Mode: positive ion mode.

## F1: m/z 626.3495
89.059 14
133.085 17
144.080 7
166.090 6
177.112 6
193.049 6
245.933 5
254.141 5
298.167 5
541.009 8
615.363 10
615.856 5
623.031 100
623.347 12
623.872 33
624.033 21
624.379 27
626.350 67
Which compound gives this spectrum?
Best ion formula, uncertain: C30H53NNaO11+. This ion alone may not settle the call. Some main peaks are unassigned, so the spectrum may be mixed. It comes off at 3.6 min.

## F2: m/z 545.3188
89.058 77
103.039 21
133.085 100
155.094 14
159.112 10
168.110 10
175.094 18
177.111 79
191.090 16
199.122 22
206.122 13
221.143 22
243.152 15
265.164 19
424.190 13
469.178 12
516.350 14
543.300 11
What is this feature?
Best ion formula, uncertain: C24H49O13+. A better scan would help confirm this. (p = 0.89). It comes off at 3.6 min.
Structure candidates for C24H48O13 [M+H]+, most likely first: O=CCOCCOCCOCCOCCOCCOCCOCCOCCOCCOCCOCCO, p=0.12 | other, p=0.88
Peak assignments: m/z 89.058 C4H9O2+ | m/z 103.039 C4H7O3+ | m/z 133.085 C6H13O3+ | m/z 177.111 C8H17O4+ | m/z 191.090 C8H15O5+ | m/z 265.164 C12H25O6+

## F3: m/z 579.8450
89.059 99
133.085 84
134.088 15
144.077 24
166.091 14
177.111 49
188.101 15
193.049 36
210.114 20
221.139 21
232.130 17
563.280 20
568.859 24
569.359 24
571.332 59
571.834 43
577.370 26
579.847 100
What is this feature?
Low-mass fragments fit 89.059 C4H9O2+. Possible markers: 89.059 (polyethylene glycol unit). No formula scored well. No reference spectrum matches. It comes off at 3.5 min.

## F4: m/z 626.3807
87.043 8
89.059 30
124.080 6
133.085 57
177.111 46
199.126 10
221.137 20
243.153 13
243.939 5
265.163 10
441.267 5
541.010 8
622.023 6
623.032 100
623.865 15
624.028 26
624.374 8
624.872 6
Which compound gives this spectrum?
Low-mass fragments fit 89.059 C4H9O2+, 87.043 C4H7O2+. Possible markers: 89.059 (polyethylene glycol unit). No formula scored well. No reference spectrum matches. It comes off at 3.7 min.

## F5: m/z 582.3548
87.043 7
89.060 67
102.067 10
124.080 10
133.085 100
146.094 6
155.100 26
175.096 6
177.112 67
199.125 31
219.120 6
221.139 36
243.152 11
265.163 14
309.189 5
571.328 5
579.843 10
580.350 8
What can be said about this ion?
Low-mass fragments fit 89.060 C4H9O2+, 87.043 C4H7O2+. Possible markers: 89.060 (polyethylene glycol unit). No formula scored well. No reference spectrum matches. It comes off at 3.6 min.

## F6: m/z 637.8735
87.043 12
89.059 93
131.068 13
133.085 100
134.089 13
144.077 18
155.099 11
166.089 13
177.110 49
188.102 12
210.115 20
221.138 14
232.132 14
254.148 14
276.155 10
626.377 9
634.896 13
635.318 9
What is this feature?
Low-mass fragments fit 89.059 C4H9O2+, 87.043 C4H7O2+. Possible markers: 89.059 (polyethylene glycol unit). No formula scored well. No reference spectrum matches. It comes off at 3.7 min.

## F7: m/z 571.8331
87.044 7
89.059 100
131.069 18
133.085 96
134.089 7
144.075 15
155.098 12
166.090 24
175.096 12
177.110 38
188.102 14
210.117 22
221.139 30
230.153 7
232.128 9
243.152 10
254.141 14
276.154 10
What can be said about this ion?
Low-mass fragments fit 144.075 C5H10N3O2+, 89.059 C4H9O2+, 87.044 C4H7O2+. Possible markers: 89.059 (polyethylene glycol unit). No formula scored well. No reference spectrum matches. It comes off at 3.6 min.

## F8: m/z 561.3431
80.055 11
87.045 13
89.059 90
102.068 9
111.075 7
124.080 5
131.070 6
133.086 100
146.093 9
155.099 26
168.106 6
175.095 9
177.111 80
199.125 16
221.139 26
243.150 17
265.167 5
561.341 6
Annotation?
Best ion formula, uncertain: C25H53O13+. (p = 0.54). It comes off at 3.6 min.
Structure candidates for C25H52O13 [M+H]+, most likely first: COCCOCCOCCOCCOCCOCCOCCOCCOCCOCCOCCOCCO, p=0.37 | other, p=0.63
Peak assignments: m/z 89.059 C4H9O2+ | m/z 131.070 C6H11O3+ | m/z 133.086 C6H13O3+ | m/z 175.095 C8H15O4+ | m/z 177.111 C8H17O4+ | m/z 561.341 precursor

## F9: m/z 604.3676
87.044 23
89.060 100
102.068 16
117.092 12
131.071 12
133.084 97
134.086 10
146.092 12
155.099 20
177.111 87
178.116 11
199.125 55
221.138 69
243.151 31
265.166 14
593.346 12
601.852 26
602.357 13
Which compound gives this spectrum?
Best ion formula, uncertain: C30H54NO11+. A better scan would help confirm this. (p = 0.89). It comes off at 3.6 min.
Peak assignments: m/z 87.044 C4H7O2+ | m/z 89.060 C4H9O2+ | m/z 133.084 C6H13O3+ | m/z 177.111 C8H17O4+ | m/z 221.138 C10H21O5+ | m/z 265.166 C15H23NO3+•

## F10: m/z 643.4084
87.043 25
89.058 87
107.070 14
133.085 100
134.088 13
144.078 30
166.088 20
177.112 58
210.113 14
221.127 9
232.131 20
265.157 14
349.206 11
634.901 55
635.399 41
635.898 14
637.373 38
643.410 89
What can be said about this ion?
Low-mass fragments fit 107.070 C4H11O3+, 89.058 C4H9O2+, 87.043 C4H7O2+. Possible markers: 89.058 (polyethylene glycol unit). No formula scored well. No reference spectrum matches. It comes off at 3.7 min.

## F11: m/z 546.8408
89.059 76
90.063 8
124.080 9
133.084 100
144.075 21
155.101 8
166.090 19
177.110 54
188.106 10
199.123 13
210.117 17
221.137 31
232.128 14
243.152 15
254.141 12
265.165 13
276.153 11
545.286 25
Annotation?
Low-mass fragments fit 144.075 C5H10N3O2+, 89.059 C4H9O2+. Possible markers: 89.059 (polyethylene glycol unit). No formula scored well. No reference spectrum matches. It comes off at 3.5 min.

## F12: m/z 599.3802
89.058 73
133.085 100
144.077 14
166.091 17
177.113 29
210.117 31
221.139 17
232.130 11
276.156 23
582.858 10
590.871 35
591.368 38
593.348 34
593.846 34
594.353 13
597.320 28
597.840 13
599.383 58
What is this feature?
Low-mass fragments fit 89.058 C4H9O2+. Possible markers: 89.058 (polyethylene glycol unit). No formula scored well. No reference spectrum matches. It comes off at 3.6 min.

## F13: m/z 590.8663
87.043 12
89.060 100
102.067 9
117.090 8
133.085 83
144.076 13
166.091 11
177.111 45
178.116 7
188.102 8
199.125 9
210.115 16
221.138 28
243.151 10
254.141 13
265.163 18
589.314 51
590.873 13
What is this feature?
Low-mass fragments fit 89.060 C4H9O2+, 87.043 C4H7O2+. Possible markers: 89.060 (polyethylene glycol unit). No formula scored well. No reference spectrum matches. It comes off at 3.6 min.

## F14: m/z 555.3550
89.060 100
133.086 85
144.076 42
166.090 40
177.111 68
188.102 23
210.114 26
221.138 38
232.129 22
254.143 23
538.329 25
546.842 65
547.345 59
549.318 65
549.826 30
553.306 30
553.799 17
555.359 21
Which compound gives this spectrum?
Best ion formula, uncertain: C30H51O9+. A better scan would help confirm this. Some main peaks are unassigned, so the spectrum may be mixed. It comes off at 3.5 min.

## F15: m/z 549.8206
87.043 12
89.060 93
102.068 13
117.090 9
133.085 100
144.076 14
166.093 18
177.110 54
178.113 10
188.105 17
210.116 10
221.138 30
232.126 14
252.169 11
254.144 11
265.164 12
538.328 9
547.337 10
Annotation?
Low-mass fragments fit 89.060 C4H9O2+, 87.043 C4H7O2+. Possible markers: 89.060 (polyethylene glycol unit). No formula scored well. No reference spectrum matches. It comes off at 3.5 min.

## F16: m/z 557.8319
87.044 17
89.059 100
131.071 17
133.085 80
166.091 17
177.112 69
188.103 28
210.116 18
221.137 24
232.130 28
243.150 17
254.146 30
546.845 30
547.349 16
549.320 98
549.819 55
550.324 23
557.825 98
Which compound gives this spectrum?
Low-mass fragments fit 89.059 C4H9O2+, 87.044 C4H7O2+. Possible markers: 89.059 (polyethylene glycol unit). No formula scored well. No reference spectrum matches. It comes off at 3.5 min.

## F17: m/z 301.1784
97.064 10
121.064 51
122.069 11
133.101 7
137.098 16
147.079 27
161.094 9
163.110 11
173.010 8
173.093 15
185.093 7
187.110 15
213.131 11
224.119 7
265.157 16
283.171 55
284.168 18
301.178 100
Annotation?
The ion is C19H25O3+. It comes off at 3.6 min.

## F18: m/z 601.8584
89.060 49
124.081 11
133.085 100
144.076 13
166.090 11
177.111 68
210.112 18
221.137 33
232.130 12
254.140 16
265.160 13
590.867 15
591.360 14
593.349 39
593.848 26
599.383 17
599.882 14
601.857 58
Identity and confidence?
Low-mass fragments fit 89.060 C4H9O2+. Possible markers: 89.060 (polyethylene glycol unit). No formula scored well. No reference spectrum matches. It comes off at 3.6 min.

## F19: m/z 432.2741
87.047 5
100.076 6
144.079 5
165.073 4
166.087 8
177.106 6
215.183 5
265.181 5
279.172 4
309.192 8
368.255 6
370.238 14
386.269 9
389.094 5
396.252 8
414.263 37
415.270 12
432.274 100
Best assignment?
Best ion formula, uncertain: C25H38NO5+. A better scan would help confirm this. (p = 0.81). It comes off at 3.6 min.
Peak assignments: m/z 144.079 C10H10N+ | m/z 265.181 C19H23N+• | m/z 309.192 C17H27NO4+• | m/z 368.255 C24H34NO2+ | m/z 386.269 C24H36NO3+ | m/z 396.252 C25H34NO3+ | m/z 414.263 C25H36NO4+ | m/z 415.270 C25H37NO4+• | m/z 432.274 precursor

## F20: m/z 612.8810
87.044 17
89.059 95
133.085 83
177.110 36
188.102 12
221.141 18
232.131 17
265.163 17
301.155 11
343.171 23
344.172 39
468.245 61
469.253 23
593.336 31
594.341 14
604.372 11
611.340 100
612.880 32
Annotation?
Low-mass fragments fit 89.059 C4H9O2+, 87.044 C4H7O2+. Possible markers: 89.059 (polyethylene glycol unit). No formula scored well. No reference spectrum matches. It comes off at 3.6 min.

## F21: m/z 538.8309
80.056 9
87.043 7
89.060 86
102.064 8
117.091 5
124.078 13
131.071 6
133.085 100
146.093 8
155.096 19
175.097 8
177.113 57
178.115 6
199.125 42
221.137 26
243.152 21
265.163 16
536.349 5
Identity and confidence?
Low-mass fragments fit 89.060 C4H9O2+, 87.043 C4H7O2+. Possible markers: 89.060 (polyethylene glycol unit). No formula scored well. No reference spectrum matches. It comes off at 3.5 min.

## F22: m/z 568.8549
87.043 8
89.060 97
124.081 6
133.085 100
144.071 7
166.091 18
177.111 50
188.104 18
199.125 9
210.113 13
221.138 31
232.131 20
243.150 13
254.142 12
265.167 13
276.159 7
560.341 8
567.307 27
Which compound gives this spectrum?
Low-mass fragments fit 89.060 C4H9O2+, 87.043 C4H7O2+. Possible markers: 89.060 (polyethylene glycol unit). No formula scored well. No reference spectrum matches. It comes off at 3.6 min.

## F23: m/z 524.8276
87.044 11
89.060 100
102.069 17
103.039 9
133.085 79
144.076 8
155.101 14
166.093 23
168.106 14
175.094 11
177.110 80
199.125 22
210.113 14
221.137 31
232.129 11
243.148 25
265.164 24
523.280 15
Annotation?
Low-mass fragments fit 103.039 C4H7O3+, 89.060 C4H9O2+, 87.044 C4H7O2+. Possible markers: 89.060 (polyethylene glycol unit). No formula scored well. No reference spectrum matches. It comes off at 3.5 min.

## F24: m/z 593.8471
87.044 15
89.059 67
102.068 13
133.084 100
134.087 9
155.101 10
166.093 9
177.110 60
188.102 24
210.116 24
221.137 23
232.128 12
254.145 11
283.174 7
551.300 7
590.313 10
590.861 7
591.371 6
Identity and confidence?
Low-mass fragments fit 89.059 C4H9O2+, 87.044 C4H7O2+. Possible markers: 89.059 (polyethylene glycol unit). No formula scored well. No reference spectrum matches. It comes off at 3.6 min.

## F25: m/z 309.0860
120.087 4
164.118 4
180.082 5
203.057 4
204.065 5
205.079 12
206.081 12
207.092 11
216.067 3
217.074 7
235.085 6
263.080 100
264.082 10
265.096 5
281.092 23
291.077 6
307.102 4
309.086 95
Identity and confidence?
[M+H]+ of C17H12N2O4, probably Flazin, O=C(O)c1cc2c([nH]c3ccccc32)c(-c2ccc(CO)o2)n1. Class: Harmala alkaloids. (p = 0.78). It comes off at 3.6 min.
Structure candidates for C17H12N2O4 [M+H]+, most likely first: Flazin, O=C(O)c1cc2c([nH]c3ccccc32)c(-c2ccc(CO)o2)n1, p=0.78 | other, p=0.22
Peak assignments: m/z 204.065 C11H10NO3+ | m/z 207.092 C14H11N2+ | m/z 217.074 C15H9N2+ | m/z 235.085 C15H11N2O+ | m/z 263.080 C16H11N2O2+ | m/z 265.096 C16H13N2O2+ | m/z 281.092 C16H13N2O3+ | m/z 309.086 precursor

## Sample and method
Organism: Homo sapiens
Instrument: maXis
Study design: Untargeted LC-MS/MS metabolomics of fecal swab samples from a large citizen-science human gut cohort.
Material: feces
Extract: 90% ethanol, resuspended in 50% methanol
Clinical group: unhealthy (not otherwise specified)
Data set: AmericanGut3K dataset
Keywords: Fecal
